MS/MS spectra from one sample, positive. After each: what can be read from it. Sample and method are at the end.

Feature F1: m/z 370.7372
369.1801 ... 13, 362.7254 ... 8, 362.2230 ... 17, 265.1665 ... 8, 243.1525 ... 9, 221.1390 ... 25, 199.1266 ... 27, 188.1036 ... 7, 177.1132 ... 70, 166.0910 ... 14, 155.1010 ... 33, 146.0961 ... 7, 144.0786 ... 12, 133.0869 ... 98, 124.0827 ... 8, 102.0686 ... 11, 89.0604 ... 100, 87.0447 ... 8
Small ions: 146.0961 C10H12N+, 89.0604 C4H9O2+, 87.0447 C4H7O2+. Commonly read as 89.0604 (polyethylene glycol unit), though other structures fit. Retention 3.1 min.

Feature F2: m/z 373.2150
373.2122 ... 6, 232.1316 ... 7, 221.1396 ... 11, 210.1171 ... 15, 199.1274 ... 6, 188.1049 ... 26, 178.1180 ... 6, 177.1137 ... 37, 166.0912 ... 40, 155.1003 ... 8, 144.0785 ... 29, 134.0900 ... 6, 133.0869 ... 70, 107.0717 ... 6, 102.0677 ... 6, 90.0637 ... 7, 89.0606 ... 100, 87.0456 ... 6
Reads as magnesium adduct ion (MgC11H33N4O8+). Retention 3.2 min.

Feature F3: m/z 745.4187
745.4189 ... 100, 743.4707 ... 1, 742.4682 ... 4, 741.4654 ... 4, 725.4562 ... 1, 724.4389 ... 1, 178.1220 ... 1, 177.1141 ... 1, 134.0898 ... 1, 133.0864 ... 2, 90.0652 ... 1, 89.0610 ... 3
Tentative composition C32H66NaO17+. A better scan would help confirm this. Retention 3.2 min.

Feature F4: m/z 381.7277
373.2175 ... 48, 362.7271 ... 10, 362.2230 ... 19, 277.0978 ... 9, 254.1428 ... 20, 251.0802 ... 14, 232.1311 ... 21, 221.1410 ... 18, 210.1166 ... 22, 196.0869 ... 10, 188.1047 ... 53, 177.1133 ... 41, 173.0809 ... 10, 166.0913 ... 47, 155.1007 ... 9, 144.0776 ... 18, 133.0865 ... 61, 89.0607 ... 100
No confident match or formula. Retention 3.2 min.

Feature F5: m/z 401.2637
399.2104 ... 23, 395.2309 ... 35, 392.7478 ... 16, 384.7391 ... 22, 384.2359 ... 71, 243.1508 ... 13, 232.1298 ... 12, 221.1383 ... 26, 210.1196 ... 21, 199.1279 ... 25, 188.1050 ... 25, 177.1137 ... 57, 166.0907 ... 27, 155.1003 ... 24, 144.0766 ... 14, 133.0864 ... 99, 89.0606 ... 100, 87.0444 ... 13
Tentative composition C20H37N2O6+. A better scan would help confirm this. Retention 3.2 min.
Fragment ions: 87.0444 C4H7O2+; 177.1137 C11H15NO+•; 221.1383 C10H21O5+; 384.2359 C20H34NO6+ (NH3 lost)

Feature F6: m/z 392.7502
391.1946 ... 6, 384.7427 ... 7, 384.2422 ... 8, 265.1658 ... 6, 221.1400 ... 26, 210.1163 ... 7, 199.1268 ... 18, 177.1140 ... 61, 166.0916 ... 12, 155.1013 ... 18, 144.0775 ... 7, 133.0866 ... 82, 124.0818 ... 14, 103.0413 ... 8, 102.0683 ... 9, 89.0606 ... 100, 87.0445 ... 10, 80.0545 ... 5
Small ions: 87.0445 C4H7O2+. Retention 3.2 min.

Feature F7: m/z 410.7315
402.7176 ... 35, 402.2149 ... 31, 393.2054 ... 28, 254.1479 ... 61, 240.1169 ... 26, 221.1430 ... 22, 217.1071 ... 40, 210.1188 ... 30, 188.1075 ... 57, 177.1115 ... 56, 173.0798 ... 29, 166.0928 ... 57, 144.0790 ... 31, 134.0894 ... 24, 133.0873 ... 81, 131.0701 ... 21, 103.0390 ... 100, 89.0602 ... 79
Small ions: 103.0390 C4H7O3+, 89.0602 C4H9O2+. Commonly read as 89.0602 (polyethylene glycol unit), though other structures fit. Retention 3.2 min.

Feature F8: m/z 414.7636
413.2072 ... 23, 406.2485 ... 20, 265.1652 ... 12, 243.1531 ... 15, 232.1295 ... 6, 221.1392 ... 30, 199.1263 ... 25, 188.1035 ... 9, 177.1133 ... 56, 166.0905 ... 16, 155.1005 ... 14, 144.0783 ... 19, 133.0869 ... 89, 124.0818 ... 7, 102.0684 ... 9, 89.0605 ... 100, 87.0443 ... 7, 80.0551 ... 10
Small ions: 89.0605 C4H9O2+, 87.0443 C4H7O2+. Commonly read as 89.0605 (polyethylene glycol unit), though other structures fit. Retention 3.2 min.

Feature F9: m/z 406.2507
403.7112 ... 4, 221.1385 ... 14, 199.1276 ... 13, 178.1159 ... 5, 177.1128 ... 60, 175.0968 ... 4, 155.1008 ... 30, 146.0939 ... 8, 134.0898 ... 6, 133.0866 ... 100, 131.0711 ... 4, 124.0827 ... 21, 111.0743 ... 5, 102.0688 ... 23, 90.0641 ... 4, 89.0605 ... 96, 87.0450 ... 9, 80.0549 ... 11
Small ions: 89.0605 C4H9O2+. Commonly read as 89.0605 (polyethylene glycol unit), though other structures fit. Retention 3.2 min.

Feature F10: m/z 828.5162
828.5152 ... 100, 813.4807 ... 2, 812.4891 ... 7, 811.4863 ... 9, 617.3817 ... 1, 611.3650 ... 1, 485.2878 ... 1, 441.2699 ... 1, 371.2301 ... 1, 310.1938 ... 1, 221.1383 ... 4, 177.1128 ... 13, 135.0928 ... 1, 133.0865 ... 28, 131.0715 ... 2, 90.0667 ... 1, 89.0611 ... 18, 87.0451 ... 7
[M+NH4]+ of C36H74O19; best candidate, uncertain: OCCOCCOCCOCCOCCOCCOCCOCCOCCOCCOCCOCCOCCOCCOCCOCCOCCOCCO. A better scan would help confirm this. Retention 3.2 min.
Possible structures for C36H74O19 [M+NH4]+ (probability): OCCOCCOCCOCCOCCOCCOCCOCCOCCOCCOCCOCCOCCOCCOCCOCCOCCOCCO (0.65); not listed (0.35)
Fragment ions: 177.1128 C8H17O4+; 221.1383 C10H21O5+; 441.2699 C20H41O10+; 811.4863 C36H75O19+ (NH3 lost); 828.5152 C36H78NO19+ (precursor)

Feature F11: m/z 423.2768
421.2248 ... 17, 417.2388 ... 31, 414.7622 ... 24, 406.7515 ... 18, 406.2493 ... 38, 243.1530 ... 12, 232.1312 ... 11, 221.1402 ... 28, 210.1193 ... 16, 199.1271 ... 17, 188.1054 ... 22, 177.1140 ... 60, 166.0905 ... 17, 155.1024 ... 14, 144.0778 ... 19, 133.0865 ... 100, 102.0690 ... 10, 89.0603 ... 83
Precursor loses NH3 to 406.2493. Small ions: 89.0603 C4H9O2+. Commonly read as 89.0603 (polyethylene glycol unit), though other structures fit. Retention 3.3 min.

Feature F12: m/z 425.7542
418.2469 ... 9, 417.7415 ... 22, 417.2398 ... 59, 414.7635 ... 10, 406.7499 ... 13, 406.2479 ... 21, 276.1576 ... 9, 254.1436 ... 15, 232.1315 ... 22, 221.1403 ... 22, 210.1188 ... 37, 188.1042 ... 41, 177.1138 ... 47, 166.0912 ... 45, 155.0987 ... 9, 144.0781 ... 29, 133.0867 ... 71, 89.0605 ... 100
Small ions: 89.0605 C4H9O2+. Commonly read as 89.0605 (polyethylene glycol unit), though other structures fit. Retention 3.3 min.

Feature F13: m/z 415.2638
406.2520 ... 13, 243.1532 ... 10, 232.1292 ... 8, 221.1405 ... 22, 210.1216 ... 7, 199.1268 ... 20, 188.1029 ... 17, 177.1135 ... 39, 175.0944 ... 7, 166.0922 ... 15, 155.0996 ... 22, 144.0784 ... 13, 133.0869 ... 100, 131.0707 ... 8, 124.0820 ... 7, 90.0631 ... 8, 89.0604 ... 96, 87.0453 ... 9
Small ions: 131.0707 C6H11O3+, 89.0604 C4H9O2+. Commonly read as 89.0604 (polyethylene glycol unit), though other structures fit. Retention 3.3 min.

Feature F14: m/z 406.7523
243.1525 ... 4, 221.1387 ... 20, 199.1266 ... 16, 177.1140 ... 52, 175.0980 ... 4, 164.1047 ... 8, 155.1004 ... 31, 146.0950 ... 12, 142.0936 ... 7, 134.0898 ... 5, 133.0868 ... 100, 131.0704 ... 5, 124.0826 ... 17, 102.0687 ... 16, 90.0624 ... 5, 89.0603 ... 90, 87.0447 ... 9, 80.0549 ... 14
Small ions: 89.0603 C4H9O2+, 87.0447 C4H7O2+. Commonly read as 89.0603 (polyethylene glycol unit), though other structures fit. Retention 3.3 min.

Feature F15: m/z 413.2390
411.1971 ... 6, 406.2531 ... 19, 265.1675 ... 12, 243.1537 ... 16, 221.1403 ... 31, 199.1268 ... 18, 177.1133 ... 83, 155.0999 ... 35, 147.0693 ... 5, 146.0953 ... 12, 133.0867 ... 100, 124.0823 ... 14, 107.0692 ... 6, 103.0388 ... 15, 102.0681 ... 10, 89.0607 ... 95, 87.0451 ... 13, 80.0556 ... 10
Reads as magnesium adduct ion (MgC15H39N3O6S+). Retention 3.3 min.

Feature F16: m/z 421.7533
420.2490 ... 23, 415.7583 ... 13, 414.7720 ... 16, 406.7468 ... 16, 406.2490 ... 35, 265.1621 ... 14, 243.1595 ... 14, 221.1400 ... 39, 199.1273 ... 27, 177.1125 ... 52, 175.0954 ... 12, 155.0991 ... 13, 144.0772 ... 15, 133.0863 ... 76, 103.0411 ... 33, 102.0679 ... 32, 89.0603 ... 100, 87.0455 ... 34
Small ions: 89.0603 C4H9O2+. Commonly read as 89.0603 (polyethylene glycol unit), though other structures fit. Retention 3.3 min.

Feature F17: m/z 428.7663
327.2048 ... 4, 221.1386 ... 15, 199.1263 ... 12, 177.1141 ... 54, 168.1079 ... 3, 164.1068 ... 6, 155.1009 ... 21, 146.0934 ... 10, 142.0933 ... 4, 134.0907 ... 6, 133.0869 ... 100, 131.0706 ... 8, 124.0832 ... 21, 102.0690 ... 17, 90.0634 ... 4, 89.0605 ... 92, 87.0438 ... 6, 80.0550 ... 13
Small ions: 131.0706 C6H11O3+, 87.0438 C4H7O2+. Retention 3.3 min.

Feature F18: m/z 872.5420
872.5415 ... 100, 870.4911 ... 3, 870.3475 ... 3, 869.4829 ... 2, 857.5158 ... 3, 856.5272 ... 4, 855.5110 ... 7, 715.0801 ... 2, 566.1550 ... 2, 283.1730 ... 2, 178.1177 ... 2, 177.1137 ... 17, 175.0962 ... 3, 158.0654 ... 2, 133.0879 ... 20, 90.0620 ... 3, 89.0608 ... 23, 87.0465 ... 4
Tentative composition C38H82NO20+. Retention 3.3 min.

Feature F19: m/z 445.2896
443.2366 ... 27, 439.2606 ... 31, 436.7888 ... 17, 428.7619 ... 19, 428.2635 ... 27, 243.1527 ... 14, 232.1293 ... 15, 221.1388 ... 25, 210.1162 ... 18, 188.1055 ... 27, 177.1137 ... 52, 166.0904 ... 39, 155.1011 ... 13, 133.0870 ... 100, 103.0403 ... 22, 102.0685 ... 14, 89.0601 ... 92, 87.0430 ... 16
Precursor loses NH3 to 428.2635. Small ions: 89.0601 C4H9O2+, 87.0430 C4H7O2+. Commonly read as 89.0601 (polyethylene glycol unit), though other structures fit. Retention 3.3 min.

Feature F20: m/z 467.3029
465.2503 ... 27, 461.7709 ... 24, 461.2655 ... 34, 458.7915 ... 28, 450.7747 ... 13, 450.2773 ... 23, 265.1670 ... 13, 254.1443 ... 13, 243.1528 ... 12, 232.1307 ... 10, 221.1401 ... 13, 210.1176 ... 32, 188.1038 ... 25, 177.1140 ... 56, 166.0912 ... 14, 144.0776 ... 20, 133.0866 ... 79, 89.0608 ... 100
Tentative composition C26H43O7+. A better scan would help confirm this. Retention 3.4 min.

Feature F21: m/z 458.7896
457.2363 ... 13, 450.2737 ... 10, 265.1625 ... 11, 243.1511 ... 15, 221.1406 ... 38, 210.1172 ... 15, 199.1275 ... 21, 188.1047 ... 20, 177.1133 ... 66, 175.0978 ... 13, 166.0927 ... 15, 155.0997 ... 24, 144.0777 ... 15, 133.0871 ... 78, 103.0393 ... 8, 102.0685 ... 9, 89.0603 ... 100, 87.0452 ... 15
Small ions: 103.0393 C4H7O3+, 89.0603 C4H9O2+. Commonly read as 89.0603 (polyethylene glycol unit), though other structures fit. Retention 3.4 min.

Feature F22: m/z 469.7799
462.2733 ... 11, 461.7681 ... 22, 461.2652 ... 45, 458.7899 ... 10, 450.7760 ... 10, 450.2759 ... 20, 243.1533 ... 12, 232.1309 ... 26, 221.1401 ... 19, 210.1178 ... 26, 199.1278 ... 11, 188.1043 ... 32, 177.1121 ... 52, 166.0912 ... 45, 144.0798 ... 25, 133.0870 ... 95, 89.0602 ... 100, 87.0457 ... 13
Small ions: 144.0798 C10H10N+, 89.0602 C4H9O2+. Commonly read as 89.0602 (polyethylene glycol unit), though other structures fit. Retention 3.4 min.

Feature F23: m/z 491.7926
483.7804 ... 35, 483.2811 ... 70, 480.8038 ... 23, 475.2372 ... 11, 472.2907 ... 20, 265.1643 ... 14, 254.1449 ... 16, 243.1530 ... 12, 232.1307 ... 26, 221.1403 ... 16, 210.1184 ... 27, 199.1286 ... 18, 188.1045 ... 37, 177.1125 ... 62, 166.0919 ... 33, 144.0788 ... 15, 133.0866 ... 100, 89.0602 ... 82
Small ions: 89.0602 C4H9O2+. Commonly read as 89.0602 (polyethylene glycol unit), though other structures fit. Retention 3.4 min.

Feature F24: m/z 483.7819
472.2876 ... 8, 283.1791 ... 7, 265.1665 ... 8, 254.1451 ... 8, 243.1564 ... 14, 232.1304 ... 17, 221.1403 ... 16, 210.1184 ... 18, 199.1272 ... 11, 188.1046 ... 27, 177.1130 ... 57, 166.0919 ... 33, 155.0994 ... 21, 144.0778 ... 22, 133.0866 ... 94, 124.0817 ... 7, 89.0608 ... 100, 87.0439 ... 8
Small ions: 87.0439 C4H7O2+. Retention 3.4 min.

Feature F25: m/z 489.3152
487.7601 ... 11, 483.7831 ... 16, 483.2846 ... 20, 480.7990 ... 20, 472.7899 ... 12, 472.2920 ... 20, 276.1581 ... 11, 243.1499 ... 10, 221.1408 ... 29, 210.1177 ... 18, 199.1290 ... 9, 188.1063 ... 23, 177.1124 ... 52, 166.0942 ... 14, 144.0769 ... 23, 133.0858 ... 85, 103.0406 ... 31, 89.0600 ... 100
Formula candidates: C24H45N2O8+ 0.46. Small ions: 89.0600 C4H9O2+. Commonly read as 89.0600 (polyethylene glycol unit), though other structures fit. Retention 3.4 min.

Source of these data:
Organism or sample type: Homo sapiens
Instrument: maXis impact HD
Study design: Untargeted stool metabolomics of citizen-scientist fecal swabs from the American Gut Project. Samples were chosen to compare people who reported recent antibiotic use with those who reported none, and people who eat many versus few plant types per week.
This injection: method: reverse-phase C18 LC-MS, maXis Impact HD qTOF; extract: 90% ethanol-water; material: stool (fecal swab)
Data set: American Gut Phase 1 - Metabolomics
Repository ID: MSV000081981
